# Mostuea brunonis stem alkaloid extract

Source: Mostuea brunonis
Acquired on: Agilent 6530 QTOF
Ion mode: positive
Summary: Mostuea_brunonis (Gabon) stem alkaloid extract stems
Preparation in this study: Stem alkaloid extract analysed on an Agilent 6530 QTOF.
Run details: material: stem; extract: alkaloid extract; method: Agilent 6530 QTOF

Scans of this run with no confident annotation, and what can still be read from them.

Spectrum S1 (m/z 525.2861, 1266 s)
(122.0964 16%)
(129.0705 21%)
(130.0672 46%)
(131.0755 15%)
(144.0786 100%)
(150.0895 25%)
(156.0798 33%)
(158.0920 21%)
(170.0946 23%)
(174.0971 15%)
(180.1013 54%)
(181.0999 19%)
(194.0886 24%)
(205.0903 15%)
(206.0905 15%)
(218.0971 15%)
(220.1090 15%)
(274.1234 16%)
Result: C32H37N4O3+; most likely C32H36N4O3 as [M+H]+. No structure assigned.

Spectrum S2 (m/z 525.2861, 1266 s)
(130.0628 85%)
(131.0713 15%)
(144.0813 100%)
(156.0792 29%)
(165.0745 16%)
(167.0725 38%) C12H9N+•
(168.0807 28%) C12H10N+
(170.0966 23%) C12H12N+
(180.0863 32%)
(181.0819 23%)
(192.0783 27%) C11H12O3+•
(193.0954 21%)
(204.0766 20%) C10H10N3O2+
(205.0865 21%)
(206.0976 23%)
(218.0961 16%) C16H12N+
(219.1006 18%) C13H15O3+
(232.1094 30%) C14H16O3+•
Result: C32H37N4O3+; most likely C32H36N4O3 as [M+H]+. No structure assigned.

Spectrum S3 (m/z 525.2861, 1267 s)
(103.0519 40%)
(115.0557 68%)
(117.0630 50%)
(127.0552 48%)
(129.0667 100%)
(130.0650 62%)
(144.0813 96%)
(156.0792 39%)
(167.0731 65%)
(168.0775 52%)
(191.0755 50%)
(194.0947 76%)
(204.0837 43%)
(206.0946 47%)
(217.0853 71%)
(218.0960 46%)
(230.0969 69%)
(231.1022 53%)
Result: Best ion formula, uncertain: C32H37N4O3+. This scan alone may not settle the call.

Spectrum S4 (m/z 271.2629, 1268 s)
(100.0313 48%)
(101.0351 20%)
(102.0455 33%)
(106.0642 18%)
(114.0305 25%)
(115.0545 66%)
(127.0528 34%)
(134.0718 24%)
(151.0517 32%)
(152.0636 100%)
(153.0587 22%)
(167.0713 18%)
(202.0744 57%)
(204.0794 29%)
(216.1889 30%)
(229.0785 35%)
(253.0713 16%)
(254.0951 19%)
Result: No confident formula. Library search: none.

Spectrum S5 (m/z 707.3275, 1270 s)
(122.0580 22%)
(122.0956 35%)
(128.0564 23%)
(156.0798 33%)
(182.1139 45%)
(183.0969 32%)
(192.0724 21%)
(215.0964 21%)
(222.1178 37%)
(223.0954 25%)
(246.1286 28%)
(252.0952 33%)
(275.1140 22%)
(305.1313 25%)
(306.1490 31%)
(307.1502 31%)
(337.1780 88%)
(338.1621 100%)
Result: By mass alone: 156.0798 C11H10N+, 122.0956 C8H12N+. No confident formula. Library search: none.

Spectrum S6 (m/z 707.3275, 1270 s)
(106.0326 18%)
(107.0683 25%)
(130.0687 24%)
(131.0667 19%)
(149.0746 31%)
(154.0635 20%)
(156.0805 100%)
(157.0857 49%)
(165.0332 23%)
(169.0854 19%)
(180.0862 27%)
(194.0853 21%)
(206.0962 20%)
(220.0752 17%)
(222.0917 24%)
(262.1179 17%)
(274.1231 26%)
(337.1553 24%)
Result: By mass alone: 169.0854 C9H13O3+, 156.0805 C11H10N+. No confident formula. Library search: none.

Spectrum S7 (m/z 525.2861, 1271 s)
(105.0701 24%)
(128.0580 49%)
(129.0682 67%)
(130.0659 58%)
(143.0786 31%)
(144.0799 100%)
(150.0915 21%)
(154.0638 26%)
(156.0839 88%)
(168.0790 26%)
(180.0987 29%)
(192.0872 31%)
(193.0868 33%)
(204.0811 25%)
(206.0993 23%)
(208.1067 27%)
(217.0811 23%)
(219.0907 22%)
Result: Best ion formula, uncertain: C32H37N4O3+. This scan alone may not settle the call.

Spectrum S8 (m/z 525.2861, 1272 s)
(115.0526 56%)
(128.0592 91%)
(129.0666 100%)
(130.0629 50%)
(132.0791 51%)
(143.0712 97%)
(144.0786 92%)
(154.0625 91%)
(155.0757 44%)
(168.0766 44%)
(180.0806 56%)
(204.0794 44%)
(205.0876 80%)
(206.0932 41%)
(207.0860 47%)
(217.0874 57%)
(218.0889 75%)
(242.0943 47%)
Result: Best ion formula, uncertain: C32H37N4O3+. This scan alone may not settle the call.

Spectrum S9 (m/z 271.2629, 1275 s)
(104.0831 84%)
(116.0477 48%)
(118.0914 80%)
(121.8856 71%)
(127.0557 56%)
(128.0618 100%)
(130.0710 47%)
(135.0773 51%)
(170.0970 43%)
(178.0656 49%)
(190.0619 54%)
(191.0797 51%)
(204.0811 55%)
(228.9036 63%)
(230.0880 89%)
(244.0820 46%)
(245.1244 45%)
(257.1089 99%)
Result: Best ion formula, uncertain: C17H35O2+. Much of the strong signal is not assigned to this ion.

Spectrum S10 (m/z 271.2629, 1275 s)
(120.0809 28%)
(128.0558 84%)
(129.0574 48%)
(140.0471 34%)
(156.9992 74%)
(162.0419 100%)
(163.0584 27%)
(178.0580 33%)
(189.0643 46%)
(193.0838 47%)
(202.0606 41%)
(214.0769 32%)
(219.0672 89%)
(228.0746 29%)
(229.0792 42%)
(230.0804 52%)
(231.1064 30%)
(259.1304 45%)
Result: No confident formula. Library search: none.

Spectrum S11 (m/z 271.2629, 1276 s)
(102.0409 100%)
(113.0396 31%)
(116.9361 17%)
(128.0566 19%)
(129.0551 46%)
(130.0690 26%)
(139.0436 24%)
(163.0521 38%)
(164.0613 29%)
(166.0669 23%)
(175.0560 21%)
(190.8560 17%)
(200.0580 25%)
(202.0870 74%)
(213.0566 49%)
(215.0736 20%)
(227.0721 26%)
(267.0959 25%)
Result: No confident formula. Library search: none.

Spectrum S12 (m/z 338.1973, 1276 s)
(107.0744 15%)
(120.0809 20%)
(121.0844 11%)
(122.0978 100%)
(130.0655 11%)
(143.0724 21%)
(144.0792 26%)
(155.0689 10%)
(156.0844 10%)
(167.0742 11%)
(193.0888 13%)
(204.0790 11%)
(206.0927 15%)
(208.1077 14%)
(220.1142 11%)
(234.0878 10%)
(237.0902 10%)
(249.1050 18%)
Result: By mass alone: 120.0809 C8H10N+. Possible markers: 120.0809 (phenylalanine immonium). No confident formula. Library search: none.

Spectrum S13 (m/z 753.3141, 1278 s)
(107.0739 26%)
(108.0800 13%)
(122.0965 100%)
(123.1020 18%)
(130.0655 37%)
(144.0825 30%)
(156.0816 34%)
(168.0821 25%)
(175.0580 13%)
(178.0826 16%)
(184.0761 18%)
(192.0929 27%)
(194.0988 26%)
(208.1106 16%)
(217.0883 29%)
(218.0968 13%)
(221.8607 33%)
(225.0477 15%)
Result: By mass alone: 122.0965 C8H12N+, 108.0800 C7H10N+. No confident formula. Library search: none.

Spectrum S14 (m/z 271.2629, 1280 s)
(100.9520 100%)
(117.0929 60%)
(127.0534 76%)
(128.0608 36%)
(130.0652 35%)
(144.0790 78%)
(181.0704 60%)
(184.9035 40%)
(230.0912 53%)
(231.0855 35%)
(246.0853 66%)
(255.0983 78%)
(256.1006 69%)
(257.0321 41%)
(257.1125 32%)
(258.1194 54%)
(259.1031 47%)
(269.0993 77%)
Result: No confident formula. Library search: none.

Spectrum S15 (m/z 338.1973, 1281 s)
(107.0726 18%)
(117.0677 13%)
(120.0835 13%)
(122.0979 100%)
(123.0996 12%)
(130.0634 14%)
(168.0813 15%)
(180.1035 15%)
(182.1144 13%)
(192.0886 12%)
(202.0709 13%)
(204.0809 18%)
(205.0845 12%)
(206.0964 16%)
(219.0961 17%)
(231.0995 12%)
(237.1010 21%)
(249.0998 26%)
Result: No confident formula. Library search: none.

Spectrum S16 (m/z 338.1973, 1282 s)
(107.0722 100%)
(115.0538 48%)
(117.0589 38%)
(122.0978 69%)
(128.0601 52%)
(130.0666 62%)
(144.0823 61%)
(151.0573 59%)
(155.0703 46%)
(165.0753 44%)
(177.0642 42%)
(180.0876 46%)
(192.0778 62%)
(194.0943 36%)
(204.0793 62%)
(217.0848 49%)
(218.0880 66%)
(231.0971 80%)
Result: By mass alone: 165.0753 C6H13O5+, 115.0538 C9H7+. No confident formula. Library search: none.

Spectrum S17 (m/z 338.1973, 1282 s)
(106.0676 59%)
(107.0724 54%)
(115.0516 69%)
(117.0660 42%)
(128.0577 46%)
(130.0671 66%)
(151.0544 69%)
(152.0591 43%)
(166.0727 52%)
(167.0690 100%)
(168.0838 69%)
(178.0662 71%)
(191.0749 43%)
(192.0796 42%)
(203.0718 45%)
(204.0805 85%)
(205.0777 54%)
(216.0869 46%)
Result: By mass alone: 117.0660 C4H9N2O2+. No confident formula. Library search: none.

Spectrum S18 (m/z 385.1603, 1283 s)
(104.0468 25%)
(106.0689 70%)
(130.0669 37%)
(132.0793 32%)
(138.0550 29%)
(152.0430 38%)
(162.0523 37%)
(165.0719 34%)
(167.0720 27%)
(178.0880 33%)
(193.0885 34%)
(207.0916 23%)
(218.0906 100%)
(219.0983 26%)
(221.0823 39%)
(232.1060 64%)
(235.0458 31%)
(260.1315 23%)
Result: By mass alone: 138.0550 C7H8NO2+. No confident formula. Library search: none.

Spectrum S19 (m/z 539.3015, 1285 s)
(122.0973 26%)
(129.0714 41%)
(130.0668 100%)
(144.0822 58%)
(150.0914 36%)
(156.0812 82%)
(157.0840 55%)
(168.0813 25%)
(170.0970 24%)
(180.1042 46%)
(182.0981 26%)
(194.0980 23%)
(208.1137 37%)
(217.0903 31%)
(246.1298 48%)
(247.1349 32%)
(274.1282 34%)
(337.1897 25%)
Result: Best ion formula, uncertain: C33H39N4O3+. This scan alone may not settle the call.

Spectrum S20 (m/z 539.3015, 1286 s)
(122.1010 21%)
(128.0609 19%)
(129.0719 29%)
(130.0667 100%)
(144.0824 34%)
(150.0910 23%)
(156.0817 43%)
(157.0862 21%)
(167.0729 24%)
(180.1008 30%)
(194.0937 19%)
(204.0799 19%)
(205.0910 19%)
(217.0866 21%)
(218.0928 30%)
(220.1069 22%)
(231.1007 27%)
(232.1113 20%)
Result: Best ion formula, uncertain: C33H39N4O3+. This scan alone may not settle the call.

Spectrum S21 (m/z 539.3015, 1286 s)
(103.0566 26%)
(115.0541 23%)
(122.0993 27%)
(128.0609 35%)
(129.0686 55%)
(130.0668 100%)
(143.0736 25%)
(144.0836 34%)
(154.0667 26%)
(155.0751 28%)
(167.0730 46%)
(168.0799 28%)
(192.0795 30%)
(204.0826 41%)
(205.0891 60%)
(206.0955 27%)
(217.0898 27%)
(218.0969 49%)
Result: Best ion formula, uncertain: C33H39N4O3+. This scan alone may not settle the call.

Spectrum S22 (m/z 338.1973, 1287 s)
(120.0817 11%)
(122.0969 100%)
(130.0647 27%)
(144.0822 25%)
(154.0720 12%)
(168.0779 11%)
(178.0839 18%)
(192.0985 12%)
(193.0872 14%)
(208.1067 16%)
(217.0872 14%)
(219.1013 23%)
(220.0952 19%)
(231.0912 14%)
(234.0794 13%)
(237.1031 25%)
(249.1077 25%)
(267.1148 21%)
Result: By mass alone: 130.0647 C9H8N+. Possible markers: 130.0647 (indole methylene). No confident formula. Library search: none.

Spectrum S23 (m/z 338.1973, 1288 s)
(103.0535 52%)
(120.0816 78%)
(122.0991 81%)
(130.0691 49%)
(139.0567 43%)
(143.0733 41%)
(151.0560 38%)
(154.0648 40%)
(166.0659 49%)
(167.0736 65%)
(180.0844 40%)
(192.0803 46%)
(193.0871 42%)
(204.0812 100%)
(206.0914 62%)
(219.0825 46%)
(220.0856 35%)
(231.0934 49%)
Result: By mass alone: 103.0535 C8H7+. No confident formula. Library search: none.

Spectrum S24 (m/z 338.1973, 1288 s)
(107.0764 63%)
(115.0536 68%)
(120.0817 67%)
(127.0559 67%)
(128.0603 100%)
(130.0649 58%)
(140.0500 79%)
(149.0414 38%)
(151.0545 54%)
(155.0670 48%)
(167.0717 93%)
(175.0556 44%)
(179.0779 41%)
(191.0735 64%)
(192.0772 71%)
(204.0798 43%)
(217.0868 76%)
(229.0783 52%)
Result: By mass alone: 130.0649 C9H8N+, 115.0536 C9H7+. Possible markers: 130.0649 (indole methylene). No confident formula. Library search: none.

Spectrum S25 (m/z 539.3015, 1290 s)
(129.0684 19%)
(130.0641 100%) C9H8N+
(131.0737 22%)
(144.0817 50%)
(150.0950 21%)
(151.0939 19%)
(156.0812 46%) C11H10N+
(167.0702 21%) C9H11O3+
(168.0799 18%) C12H10N+
(180.0986 49%)
(182.0935 27%) C10H14O3+•
(204.0825 23%)
(207.1033 18%) C15H13N+•
(218.0899 24%)
(220.1089 21%) C13H16O3+•
(246.1234 21%) C13H16N3O2+
(247.1323 23%) C15H19O3+
(248.1080 20%)
Result: Best ion formula, uncertain: C33H39N4O3+. This scan alone may not settle the call.
